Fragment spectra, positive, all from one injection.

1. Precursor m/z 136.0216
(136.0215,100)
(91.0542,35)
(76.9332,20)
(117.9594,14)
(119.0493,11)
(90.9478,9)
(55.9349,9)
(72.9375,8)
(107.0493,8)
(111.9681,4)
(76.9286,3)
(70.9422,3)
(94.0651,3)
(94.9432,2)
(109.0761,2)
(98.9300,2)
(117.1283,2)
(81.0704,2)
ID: Reads as inorganic or metal-containing ion. RT = 1.5 min

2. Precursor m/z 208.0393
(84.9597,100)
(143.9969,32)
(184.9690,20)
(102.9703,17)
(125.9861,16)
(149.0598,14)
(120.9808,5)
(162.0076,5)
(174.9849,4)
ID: Reads as calcium adduct ion (CaC7H10N3O2+). RT = 1.5 min

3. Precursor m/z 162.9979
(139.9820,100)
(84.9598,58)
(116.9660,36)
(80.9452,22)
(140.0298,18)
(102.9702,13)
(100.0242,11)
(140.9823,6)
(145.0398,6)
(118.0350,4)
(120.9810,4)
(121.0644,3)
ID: Reads as inorganic or metal-containing ion. This scan alone may not settle the call. RT = 1.5 min

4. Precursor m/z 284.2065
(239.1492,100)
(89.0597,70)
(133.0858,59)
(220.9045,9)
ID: [M+NH4]+ of C12H26O6; best candidate, uncertain: 3,6,9,12,15-Pentaoxaheptadecan-1-ol, CCOCCOCCOCCOCCOCCO. Class: Organooxygen compounds. RT = 1.5 min.
Assigned peaks: 89.0597 C4H9O2+ | 133.0858 C6H13O3+ | 239.1492 C10H23O6+
Candidates for C12H26O6 [M+NH4]+, with the chance of each: 3,6,9,12,15-Pentaoxaheptadecan-1-ol, CCOCCOCCOCCOCCOCCO: 0.54 | other: 0.46

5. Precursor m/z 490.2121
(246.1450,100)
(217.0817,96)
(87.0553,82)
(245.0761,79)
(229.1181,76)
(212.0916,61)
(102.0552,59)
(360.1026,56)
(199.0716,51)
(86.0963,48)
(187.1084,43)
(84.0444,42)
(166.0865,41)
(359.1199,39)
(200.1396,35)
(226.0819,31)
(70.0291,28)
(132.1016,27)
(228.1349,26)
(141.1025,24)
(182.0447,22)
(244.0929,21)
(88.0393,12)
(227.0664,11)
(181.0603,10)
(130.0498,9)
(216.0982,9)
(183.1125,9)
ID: Likely formula C19H31N5O10 ([M+H]+, ion C19H32N5O10+). This scan alone may not settle the call. RT = 1.6 min.
Assigned peaks: 70.0291 C3H4NO+ | 84.0444 C4H6NO+ | 86.0963 C5H12N+ | 87.0553 C3H7N2O+ | 88.0393 C3H6NO2+ | 102.0552 C4H8NO2+ | 130.0498 C5H8NO3+ | 132.1016 C6H14NO2+ | 141.1025 C7H13N2O+ | 166.0865 C9H12NO2+ | 181.0603 C8H9N2O3+ | 182.0447 C8H8NO4+ | 183.1125 C9H15N2O2+ | 187.1084 C8H15N2O3+ | 199.0716 C8H11N2O4+ | 200.1396 C9H18N3O2+ | 212.0916 C10H14NO4+ | 216.0982 C8H14N3O4+ | 217.0817 C8H13N2O5+ | 226.0819 C9H12N3O4+ | 227.0664 C9H11N2O5+ | 228.1349 C10H18N3O3+ | 229.1181 C10H17N2O4+ | 244.0929 C9H14N3O5+ | 245.0761 C9H13N2O6+ | 246.1450 C10H20N3O4+ | 359.1199 C13H19N4O8+ | 360.1026 C13H18N3O9+

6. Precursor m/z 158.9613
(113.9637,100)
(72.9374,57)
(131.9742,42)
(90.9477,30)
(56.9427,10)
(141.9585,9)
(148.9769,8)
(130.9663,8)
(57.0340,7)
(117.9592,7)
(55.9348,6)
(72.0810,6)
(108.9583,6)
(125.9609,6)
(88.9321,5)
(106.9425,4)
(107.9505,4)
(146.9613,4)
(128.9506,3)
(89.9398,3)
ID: Reads as inorganic or metal-containing ion. RT = 1.6 min

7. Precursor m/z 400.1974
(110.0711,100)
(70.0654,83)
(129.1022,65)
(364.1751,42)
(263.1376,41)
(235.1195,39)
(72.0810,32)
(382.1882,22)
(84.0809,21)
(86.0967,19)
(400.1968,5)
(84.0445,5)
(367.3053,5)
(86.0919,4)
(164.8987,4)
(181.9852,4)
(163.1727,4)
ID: Tentatively NC(Cc1cnc[nH]1)C(=O)N1CCCC1C(=O)NC(Cc1ccccc1)C(=O)O or a related isomer (C20H25N5O4, [M+H]+). RT = 1.6 min.
Assigned peaks: 70.0654 C4H8N+ | 72.0810 C4H10N+ | 84.0445 C4H6NO+ | 84.0809 C5H10N+ | 86.0967 C5H12N+ | 110.0711 C5H8N3+ | 129.1022 C6H13N2O+ | 235.1195 C11H15N4O2+ | 263.1376 C12H17N5O2+• | 364.1751 C20H22N5O2+ | 382.1882 C20H24N5O3+ | 400.1968 precursor
Candidates for C20H25N5O4 [M+H]+, with the chance of each: NC(Cc1cnc[nH]1)C(=O)N1CCCC1C(=O)NC(Cc1ccccc1)C(=O)O: 0.38 | O=C(O)C(Cc1ccccc1)NC(=O)C(Cc1cnc[nH]1)NC(=O)C1CCCN1: 0.06 | O=C(O)C(Cc1cnc[nH]1)NC(=O)C(Cc1ccccc1)NC(=O)C1CCCN1: 0.04 | other: 0.52

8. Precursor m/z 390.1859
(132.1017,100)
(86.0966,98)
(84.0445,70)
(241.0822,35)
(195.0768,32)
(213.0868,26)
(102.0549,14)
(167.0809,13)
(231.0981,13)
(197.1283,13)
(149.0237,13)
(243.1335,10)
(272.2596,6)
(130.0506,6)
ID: Tentatively Glu-Glu-Leu, CC(C)CC(NC(=O)C(CCC(=O)O)NC(=O)C(N)CCC(=O)O)C(=O)O or a related isomer (C16H27N3O8, [M+H]+). RT = 1.6 min.
Assigned peaks: 84.0445 C4H6NO+ | 86.0966 C5H12N+ | 102.0549 C4H8NO2+ | 130.0506 C5H8NO3+ | 132.1017 C6H14NO2+ | 149.0237 C8H5O3+ | 167.0809 C8H11N2O2+ | 195.0768 C9H11N2O3+ | 197.1283 C10H17N2O2+ | 213.0868 C9H13N2O4+ | 231.0981 C9H15N2O5+ | 241.0822 C10H13N2O5+ | 243.1335 C11H19N2O4+
Candidates for C16H27N3O8 [M+H]+, with the chance of each: Glu-Glu-Leu, CC(C)CC(NC(=O)C(CCC(=O)O)NC(=O)C(N)CCC(=O)O)C(=O)O: 0.34 | Glu-Glu-Ile, CCC(C)C(NC(=O)C(CCC(=O)O)NC(=O)C(N)CCC(=O)O)C(=O)O: 0.10 | other: 0.56

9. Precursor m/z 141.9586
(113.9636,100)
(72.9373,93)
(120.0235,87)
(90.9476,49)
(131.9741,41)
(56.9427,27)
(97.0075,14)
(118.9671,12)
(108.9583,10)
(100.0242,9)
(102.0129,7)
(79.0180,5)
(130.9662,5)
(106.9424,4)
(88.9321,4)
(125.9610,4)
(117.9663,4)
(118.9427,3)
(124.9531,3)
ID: Reads as inorganic or metal-containing ion. RT = 1.6 min

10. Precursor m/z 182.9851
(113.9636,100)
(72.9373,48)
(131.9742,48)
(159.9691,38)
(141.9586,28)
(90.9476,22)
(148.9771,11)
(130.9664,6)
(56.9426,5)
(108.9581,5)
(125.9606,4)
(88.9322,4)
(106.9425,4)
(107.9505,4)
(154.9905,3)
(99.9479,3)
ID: Reads as inorganic or metal-containing ion. RT = 1.6 min

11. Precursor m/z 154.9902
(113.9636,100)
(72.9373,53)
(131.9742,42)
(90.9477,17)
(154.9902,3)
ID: Reads as inorganic or metal-containing ion. RT = 1.7 min

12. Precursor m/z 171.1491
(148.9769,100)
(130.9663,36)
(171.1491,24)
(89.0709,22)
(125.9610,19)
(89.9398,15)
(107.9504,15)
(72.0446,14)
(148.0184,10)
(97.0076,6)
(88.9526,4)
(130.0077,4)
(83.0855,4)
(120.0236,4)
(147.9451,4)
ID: Tentative composition C9H19N2O+. Much of the strong signal is not assigned to this ion. RT = 1.7 min

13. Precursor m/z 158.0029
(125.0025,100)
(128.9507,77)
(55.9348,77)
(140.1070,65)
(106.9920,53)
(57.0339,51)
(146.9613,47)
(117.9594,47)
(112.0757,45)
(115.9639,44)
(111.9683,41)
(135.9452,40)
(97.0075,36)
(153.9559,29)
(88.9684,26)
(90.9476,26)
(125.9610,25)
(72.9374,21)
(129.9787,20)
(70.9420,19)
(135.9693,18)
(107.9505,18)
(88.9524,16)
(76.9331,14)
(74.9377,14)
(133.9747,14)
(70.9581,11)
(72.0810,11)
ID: Reads as inorganic or metal-containing ion. RT = 1.7 min

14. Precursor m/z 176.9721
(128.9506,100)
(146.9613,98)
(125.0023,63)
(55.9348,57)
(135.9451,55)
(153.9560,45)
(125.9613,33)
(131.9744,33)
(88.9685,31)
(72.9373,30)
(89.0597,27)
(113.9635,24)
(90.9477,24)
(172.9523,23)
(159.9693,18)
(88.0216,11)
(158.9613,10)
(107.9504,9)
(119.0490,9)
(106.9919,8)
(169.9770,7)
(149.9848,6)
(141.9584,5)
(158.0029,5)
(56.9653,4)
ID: Reads as inorganic or metal-containing ion. RT = 1.7 min

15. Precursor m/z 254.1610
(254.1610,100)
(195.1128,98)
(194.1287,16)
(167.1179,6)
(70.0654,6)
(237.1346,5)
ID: Tentatively Verpacamide A, NC(N)=NCCCC1NC(=O)C2CCCN2C1=O or a related isomer (C11H19N5O2, [M+H]+). Class: Carboxylic acids and derivatives. RT = 1.8 min.
Assigned peaks: 70.0654 C4H8N+ | 167.1179 C9H15N2O+ | 194.1287 C10H16N3O+ | 195.1128 C10H15N2O2+ | 237.1346 C11H17N4O2+ | 254.1610 precursor
Candidates for C11H19N5O2 [M+H]+, with the chance of each: Verpacamide A, NC(N)=NCCCC1NC(=O)C2CCCN2C1=O: 0.60 | other: 0.40

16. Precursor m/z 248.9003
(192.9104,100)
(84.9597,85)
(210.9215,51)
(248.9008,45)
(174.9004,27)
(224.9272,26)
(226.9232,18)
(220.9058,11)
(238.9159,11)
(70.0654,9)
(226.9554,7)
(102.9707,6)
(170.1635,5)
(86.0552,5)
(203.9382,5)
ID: Reads as inorganic or metal-containing ion. RT = 1.9 min

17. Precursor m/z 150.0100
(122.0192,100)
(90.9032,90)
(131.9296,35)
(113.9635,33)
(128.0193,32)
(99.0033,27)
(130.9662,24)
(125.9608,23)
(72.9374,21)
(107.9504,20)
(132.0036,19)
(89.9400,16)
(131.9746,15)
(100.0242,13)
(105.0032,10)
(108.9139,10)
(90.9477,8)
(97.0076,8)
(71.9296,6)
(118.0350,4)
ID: Reads as inorganic or metal-containing ion. RT = 1.9 min

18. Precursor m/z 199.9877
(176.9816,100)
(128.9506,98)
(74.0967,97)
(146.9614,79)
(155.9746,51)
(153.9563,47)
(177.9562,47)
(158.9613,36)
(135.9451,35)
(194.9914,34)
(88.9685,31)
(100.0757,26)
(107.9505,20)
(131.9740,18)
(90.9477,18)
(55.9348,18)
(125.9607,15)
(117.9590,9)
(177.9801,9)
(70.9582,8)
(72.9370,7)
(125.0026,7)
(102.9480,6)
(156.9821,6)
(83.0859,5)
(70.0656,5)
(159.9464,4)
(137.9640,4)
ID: Reads as inorganic or metal-containing ion. RT = 1.9 min

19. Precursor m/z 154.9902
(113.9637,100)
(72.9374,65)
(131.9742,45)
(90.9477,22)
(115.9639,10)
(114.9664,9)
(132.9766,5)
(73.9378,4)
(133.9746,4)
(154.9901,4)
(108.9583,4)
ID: Reads as inorganic or metal-containing ion. RT = 1.9 min

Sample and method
Source given for the study: food fermentation metagenome
Instrument: Q Exactive
Preparation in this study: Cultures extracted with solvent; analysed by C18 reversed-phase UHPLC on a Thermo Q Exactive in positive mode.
Treatment: monoculture
Method: C18 RP-UHPLC positive, Q Exactive
Study: cheese cultures - Jan 2018
